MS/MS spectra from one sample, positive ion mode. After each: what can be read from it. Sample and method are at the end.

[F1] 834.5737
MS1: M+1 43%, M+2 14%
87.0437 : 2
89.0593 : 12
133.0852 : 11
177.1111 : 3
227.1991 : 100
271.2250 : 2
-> Tentatively CCCCCCCCCCCC(=O)OCCOCCOCCOCCOCCOCCOCCOCCOCCOCCOCCOCCOCCOCCO or a related isomer (C40H80O16, [M+NH4]+). Estimated probability 0.51. RT 2.1 min. CE 27.
Chance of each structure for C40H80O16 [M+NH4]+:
- CCCCCCCCCCCC(=O)OCCOCCOCCOCCOCCOCCOCCOCCOCCOCCOCCOCCOCCOCCO (51%)
- not listed (49%)
Annotated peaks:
- 89.0593 C4H9O2+
- 133.0852 C6H13O3+
- 227.1991 C14H27O2+

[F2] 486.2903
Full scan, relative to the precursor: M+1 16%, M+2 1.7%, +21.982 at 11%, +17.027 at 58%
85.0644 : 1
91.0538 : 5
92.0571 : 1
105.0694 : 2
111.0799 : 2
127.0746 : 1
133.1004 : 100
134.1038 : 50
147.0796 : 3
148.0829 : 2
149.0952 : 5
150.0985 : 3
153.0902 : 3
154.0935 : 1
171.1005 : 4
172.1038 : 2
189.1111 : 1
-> [M+H]+ of C29H40O6; best candidate, uncertain: CCCc1ccc(C2OC(C(O)CO)C3OC(c4ccc(CCC)cc4)OC(CCC)C3O2)cc1. The selected precursor is its M+1 isotope peak. Estimated probability 0.62. RT 2.1 min. CE 27.

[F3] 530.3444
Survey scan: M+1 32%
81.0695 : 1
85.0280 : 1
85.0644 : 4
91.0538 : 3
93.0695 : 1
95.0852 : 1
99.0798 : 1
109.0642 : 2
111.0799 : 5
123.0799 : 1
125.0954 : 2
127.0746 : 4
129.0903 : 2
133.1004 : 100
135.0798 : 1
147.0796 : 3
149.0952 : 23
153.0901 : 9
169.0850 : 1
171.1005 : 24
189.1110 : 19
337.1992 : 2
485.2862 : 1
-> Ion C31H48NO6+, likely [M+NH4]+ of C31H44O6; structure open. Likely class: Benzene and substituted derivatives. Estimated probability 0.89. RT 2.1 min. CE 27.
Annotated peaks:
- 111.0799 C7H11O+
- 133.1004 C10H13+
- 149.0952 C10H13O+
- 153.0901 C9H13O2+
- 171.1005 C9H15O3+
- 189.1110 C9H17O4+

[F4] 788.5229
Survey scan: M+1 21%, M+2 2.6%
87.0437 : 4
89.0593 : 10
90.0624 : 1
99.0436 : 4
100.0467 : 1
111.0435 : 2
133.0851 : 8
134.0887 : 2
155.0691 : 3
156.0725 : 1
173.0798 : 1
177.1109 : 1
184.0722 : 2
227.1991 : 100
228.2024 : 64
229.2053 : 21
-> Ion formula probably C45H75NO8P+. The call may need more than this one scan. Estimated probability 0.64. RT 2.1 min. CE 27.
Annotated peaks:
- 99.0436 C5H7O2+
- 227.1991 C14H27O2+

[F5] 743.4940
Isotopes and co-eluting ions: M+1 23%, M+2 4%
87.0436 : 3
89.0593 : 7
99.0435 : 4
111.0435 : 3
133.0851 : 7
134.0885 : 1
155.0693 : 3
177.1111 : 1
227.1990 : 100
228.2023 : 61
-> Ion C36H72NO14+, likely [M+NH4]+ of C36H68O14; structure open. The selected precursor is its M+1 isotope peak. Estimated probability 0.84. RT 2.1 min. CE 27.

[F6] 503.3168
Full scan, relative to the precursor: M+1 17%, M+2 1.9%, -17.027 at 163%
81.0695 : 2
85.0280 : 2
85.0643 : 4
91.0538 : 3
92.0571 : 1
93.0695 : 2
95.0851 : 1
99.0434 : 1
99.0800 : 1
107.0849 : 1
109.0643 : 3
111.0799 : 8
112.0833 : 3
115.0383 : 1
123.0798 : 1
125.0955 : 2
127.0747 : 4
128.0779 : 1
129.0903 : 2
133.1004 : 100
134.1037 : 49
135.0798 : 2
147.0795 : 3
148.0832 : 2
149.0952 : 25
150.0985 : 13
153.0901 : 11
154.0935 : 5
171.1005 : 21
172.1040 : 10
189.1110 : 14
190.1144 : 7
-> Likely CCCc1ccc(C2OC(C(O)CO)C3OC(c4ccc(CCC)cc4)OC(CCC)C3O2)cc1 (C29H40O6, [M+NH4]+). Likely class: Benzene and substituted derivatives. The selected precursor is its M+1 isotope peak. Estimated probability 0.75. RT 2.2 min. CE 27.

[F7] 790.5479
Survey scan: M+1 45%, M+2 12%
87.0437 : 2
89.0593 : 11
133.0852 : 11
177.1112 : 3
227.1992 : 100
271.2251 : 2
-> Tentatively CCCCCCCCCCCC(=O)OCCOCCOCCOCCOCCOCCOCCOCCOCCOCCOCCOCCOCCO or a related isomer (C38H76O15, [M+NH4]+). Estimated probability 0.62. RT 2.2 min. CE 27.
Chance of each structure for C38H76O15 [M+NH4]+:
- CCCCCCCCCCCC(=O)OCCOCCOCCOCCOCCOCCOCCOCCOCCOCCOCCOCCOCCO (62%)
- not listed (38%)
Annotated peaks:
- 89.0593 C4H9O2+
- 133.0852 C6H13O3+
- 227.1992 C14H27O2+

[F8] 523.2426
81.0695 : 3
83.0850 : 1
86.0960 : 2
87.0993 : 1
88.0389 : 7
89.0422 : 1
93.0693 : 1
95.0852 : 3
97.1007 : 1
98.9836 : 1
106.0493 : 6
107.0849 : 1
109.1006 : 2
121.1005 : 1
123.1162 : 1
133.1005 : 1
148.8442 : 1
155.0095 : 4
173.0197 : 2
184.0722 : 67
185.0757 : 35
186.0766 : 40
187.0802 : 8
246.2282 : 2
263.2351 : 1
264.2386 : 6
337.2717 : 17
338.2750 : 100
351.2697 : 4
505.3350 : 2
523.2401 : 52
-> Low-mass fragments fit 106.0493 C3H8NO3+, 88.0389 C3H6NO2+. The spectrum may be mixed. RT 2.2 min. CE 27.

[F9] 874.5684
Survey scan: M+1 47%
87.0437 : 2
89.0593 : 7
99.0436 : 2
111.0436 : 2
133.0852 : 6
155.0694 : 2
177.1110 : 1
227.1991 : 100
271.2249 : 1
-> Ion formula probably C42H84NO17+. Estimated probability 0.66. RT 2.2 min. CE 27.
Annotated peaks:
- 89.0593 C4H9O2+
- 133.0852 C6H13O3+
- 227.1991 C14H27O2+

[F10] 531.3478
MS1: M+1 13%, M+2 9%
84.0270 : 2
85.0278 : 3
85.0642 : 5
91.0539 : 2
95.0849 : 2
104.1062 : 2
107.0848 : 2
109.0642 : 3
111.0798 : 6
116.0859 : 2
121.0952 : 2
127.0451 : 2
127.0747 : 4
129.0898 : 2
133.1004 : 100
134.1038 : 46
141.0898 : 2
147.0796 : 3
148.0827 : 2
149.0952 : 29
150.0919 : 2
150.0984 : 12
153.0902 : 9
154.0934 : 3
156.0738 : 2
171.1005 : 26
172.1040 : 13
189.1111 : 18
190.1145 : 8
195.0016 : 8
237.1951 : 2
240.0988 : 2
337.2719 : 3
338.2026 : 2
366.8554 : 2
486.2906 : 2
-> Ion formula probably C31H48NO6+. The selected precursor is its M+1 isotope peak. Estimated probability 0.66. RT 2.2 min. CE 27.

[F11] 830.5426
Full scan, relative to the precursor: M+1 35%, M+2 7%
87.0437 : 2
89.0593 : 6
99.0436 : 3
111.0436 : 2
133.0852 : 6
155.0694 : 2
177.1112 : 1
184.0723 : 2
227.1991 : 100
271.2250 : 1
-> Ion formula probably C40H80NO16+. Estimated probability 0.65. RT 2.2 min. CE 27.
Annotated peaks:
- 89.0593 C4H9O2+
- 133.0852 C6H13O3+
- 227.1991 C14H27O2+

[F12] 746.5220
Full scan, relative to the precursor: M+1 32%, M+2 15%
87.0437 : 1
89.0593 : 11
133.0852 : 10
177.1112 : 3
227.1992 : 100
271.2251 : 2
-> Likely CCCCCCCCCCCC(=O)OCCOCCOCCOCCOCCOCCOCCOCCOCCOCCOCCOCCO or a close isomer (C36H72O14, [M+NH4]+). Likely class: Fatty Acyls. Estimated probability 0.71. RT 2.2 min. CE 27.
Chance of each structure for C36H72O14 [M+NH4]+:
- CCCCCCCCCCCC(=O)OCCOCCOCCOCCOCCOCCOCCOCCOCCOCCOCCOCCO (71%)
- not listed (29%)
Annotated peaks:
- 89.0593 C4H9O2+
- 133.0852 C6H13O3+
- 227.1992 C14H27O2+

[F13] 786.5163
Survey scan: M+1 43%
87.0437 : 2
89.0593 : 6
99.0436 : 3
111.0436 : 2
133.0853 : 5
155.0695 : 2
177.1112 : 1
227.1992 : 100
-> Ion C38H76NO15+, likely [M+NH4]+ of C38H72O15; structure open. Estimated probability 0.80. RT 2.2 min. CE 27.
Annotated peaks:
- 89.0593 C4H9O2+
- 133.0853 C6H13O3+
- 227.1992 C14H27O2+

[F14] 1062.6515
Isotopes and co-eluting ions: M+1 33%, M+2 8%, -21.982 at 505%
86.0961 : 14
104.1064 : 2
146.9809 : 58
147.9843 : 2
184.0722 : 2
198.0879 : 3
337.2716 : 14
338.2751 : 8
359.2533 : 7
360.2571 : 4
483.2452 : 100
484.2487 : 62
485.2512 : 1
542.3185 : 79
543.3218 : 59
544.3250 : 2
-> Ion formula probably C52H100N2NaO14P2+. The selected precursor is its M+1 isotope peak. Estimated probability 0.89. RT 2.2 min. CE 27.

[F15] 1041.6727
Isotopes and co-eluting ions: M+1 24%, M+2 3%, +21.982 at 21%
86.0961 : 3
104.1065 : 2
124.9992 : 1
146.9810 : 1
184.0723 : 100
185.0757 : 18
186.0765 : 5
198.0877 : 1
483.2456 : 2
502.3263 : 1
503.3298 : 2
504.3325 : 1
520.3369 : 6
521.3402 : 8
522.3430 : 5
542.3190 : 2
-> Ion formula probably C52H101N2O14P2+. The selected precursor is its M+2 isotope peak. Estimated probability 0.55. RT 2.3 min. CE 27.

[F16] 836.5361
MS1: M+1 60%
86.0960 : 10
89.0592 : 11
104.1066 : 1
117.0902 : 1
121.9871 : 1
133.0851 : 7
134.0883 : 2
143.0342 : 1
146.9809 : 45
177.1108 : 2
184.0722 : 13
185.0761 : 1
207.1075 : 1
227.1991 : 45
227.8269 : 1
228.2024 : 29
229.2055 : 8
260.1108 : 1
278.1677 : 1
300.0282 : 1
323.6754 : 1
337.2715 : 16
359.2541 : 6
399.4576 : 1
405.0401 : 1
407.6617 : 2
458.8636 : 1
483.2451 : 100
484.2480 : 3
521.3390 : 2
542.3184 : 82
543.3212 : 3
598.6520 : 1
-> Low-mass fragments fit 89.0592 C4H9O2+, 86.0960 C5H12N+. RT 2.3 min. CE 27.

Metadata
Organism or sample type: Helicoverpa armigera
Mass spectrometer: Thermo Fusion Tribrid Orbitrap
Study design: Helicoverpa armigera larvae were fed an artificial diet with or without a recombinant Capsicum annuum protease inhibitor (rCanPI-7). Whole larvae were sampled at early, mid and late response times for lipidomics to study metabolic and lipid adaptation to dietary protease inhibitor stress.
Sample metadata: method: positive mode; treatment: artificial diet with rCanPI-7 protease inhibitor; material: whole larvae; medium: artificial diet; time: mid response (12-24 h)
Dataset: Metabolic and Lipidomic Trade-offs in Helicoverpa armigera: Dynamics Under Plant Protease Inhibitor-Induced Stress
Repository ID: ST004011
